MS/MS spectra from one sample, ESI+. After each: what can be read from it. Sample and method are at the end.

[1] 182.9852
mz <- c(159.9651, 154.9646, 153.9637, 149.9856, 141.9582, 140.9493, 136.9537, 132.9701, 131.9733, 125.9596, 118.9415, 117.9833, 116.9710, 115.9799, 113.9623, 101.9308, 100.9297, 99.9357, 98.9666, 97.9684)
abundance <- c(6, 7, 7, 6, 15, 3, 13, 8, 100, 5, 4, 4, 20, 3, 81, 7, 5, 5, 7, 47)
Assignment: Reads as inorganic or metal-containing ion. tR 12.6 min.

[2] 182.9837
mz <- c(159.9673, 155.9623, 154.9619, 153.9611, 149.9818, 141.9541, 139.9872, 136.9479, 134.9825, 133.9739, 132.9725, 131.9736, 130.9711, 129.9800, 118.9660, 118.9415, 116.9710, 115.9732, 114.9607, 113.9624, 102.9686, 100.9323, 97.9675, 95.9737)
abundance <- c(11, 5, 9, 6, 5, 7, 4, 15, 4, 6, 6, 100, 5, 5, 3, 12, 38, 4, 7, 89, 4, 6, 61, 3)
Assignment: Reads as inorganic or metal-containing ion. tR 12.7 min.

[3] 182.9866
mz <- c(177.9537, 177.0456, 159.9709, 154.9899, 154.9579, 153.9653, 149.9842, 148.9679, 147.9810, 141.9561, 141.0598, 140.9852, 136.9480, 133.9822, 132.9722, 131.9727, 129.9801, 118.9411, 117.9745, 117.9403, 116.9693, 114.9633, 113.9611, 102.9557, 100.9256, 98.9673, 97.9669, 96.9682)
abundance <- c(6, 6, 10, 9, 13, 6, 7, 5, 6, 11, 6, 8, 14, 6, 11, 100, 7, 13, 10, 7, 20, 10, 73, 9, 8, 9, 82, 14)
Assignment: Reads as inorganic or metal-containing ion. This scan alone may not settle the call. tR 12.7 min.

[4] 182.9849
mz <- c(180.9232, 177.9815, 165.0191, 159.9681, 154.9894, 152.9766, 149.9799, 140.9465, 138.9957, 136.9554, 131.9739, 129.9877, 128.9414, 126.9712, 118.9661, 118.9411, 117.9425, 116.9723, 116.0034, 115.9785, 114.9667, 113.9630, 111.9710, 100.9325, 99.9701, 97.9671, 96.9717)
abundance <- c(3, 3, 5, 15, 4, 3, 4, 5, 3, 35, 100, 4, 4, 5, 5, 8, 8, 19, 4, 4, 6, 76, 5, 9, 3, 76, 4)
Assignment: Reads as inorganic or metal-containing ion. tR 12.7 min.

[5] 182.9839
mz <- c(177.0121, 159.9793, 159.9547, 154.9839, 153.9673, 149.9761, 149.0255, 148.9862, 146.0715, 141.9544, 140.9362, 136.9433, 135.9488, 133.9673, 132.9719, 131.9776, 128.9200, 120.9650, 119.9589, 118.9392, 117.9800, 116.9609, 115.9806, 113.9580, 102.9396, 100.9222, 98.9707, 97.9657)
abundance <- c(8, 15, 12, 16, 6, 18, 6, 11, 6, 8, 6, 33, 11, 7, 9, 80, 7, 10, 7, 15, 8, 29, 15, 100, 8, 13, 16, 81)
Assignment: Reads as inorganic or metal-containing ion. This scan alone may not settle the call. tR 12.8 min.

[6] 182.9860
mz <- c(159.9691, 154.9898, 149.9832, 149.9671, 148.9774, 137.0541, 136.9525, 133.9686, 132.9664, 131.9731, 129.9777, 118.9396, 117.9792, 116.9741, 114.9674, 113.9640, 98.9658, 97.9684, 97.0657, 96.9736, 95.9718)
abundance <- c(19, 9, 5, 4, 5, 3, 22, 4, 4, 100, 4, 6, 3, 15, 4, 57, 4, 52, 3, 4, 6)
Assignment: Reads as inorganic or metal-containing ion. tR 12.8 min.

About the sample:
Organism: Actinomycetes
Title: T ISH SEVEN STRAIN MODELLING
